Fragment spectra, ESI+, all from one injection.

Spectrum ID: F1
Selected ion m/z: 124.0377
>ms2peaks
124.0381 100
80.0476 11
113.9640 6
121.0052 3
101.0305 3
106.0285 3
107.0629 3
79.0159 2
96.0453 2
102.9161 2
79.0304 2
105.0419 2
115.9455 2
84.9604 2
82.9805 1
Mass differences fit CO2 to 80.0476, CH3NO to 79.0159. It comes off at 347 s.

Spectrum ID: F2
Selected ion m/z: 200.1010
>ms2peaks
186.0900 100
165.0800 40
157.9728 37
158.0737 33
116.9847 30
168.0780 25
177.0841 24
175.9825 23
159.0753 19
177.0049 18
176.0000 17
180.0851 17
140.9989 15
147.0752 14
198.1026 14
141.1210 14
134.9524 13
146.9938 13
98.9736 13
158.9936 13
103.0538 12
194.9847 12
Unknown. It comes off at 479 s.

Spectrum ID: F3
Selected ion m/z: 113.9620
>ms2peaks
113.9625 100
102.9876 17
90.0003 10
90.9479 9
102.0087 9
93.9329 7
Likely inorganic or metal-containing ion. A better scan would help confirm this. Estimated probability 0.51. It comes off at 522 s.

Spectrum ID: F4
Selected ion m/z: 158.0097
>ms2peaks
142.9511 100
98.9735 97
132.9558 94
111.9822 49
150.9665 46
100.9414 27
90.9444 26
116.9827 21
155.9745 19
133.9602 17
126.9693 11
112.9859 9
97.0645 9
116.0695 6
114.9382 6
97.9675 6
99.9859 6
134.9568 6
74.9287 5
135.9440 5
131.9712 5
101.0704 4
Likely inorganic or metal-containing ion. Estimated probability 0.80. It comes off at 901 s.

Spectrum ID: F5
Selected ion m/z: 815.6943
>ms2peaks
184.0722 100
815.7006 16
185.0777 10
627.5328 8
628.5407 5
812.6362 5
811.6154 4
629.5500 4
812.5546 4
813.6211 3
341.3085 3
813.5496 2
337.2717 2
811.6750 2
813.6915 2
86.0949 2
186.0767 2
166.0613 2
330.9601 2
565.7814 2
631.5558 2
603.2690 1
Ion C47H96N2O6P+, likely [M+H]+ of C47H95N2O6P; structure open. Estimated probability 0.75. It comes off at 622 s.
Peak assignments: 184.0722 C5H15NO4P+; 628.5407 C37H75NO4P+; 815.7006 C47H96N2O6P+ (precursor)

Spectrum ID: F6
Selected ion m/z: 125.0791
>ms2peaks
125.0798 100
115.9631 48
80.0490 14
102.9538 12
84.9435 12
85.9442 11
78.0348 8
Not annotated. It comes off at 675 s.

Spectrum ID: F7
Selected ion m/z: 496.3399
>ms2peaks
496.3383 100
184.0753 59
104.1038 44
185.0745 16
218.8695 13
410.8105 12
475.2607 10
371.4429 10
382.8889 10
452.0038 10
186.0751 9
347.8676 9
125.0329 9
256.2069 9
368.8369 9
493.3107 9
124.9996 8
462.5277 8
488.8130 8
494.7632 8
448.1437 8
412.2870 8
Ion formula probably C24H51NO7P+. It comes off at 506 s.

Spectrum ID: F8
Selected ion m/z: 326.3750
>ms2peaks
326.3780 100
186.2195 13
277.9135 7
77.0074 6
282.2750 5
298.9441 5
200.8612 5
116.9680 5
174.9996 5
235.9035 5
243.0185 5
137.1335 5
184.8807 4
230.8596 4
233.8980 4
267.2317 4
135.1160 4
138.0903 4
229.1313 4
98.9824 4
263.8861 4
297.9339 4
Ion formula probably C22H48N+. A better scan would help confirm this. It comes off at 569 s.

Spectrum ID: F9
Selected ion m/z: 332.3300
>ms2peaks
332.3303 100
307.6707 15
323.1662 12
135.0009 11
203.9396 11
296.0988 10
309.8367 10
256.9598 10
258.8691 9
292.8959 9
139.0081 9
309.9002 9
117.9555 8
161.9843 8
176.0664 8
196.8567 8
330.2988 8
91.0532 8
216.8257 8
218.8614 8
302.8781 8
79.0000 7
Ion formula probably C23H42N+. It comes off at 544 s.

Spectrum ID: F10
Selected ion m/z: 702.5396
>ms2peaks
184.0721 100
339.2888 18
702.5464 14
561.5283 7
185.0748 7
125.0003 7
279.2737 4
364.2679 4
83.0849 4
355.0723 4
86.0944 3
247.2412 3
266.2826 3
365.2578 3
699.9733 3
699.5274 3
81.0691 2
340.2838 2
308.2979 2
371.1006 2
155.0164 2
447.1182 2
Ion formula C39H77NO7P+; adduct and structure open. A better scan would help confirm this. Estimated probability 0.93. It comes off at 711 s.
Peak assignments: 125.0003 C2H6O4P+; 184.0721 C5H15NO4P+; 339.2888 C21H39O3+; 702.5464 C39H77NO7P+ (precursor)

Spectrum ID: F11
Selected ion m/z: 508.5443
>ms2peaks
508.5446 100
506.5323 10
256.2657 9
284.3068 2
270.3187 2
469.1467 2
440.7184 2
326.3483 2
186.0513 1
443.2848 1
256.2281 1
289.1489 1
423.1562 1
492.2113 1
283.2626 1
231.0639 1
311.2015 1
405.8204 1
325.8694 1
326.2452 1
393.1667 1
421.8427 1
Ion formula probably C34H70NO+. It comes off at 767 s.

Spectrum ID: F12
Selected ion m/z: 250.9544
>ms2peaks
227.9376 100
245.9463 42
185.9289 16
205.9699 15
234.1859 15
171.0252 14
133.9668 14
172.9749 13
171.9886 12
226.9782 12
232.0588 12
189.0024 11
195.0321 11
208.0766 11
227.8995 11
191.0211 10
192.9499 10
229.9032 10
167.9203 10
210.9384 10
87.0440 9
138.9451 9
Unknown. It comes off at 871 s.

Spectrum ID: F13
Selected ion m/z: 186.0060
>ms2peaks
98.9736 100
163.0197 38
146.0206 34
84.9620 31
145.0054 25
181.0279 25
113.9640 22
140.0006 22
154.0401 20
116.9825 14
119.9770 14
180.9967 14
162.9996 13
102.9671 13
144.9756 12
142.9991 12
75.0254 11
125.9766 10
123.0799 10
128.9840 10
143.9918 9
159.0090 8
Mass differences fit HNCO to 142.9991, CH2O2 to 140.0006. It comes off at 235 s.

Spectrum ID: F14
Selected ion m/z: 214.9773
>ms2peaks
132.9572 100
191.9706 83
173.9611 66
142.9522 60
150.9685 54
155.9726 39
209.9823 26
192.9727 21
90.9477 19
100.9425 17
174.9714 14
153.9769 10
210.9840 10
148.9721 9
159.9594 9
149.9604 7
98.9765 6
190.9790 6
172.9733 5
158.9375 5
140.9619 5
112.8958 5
Likely inorganic or metal-containing ion. Estimated probability 0.80. It comes off at 899 s.

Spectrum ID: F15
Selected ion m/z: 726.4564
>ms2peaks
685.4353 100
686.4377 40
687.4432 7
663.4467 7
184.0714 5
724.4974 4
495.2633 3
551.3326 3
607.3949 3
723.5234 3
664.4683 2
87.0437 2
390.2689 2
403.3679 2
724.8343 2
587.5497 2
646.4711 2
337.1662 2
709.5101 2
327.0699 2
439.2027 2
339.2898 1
Tentative formulas, best first: C42H64NO9+ (78% of fragment height). It comes off at 749 s.

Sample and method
Mass spectrometer: maXis
Run type: blank
Project: CalTech murine model autism study
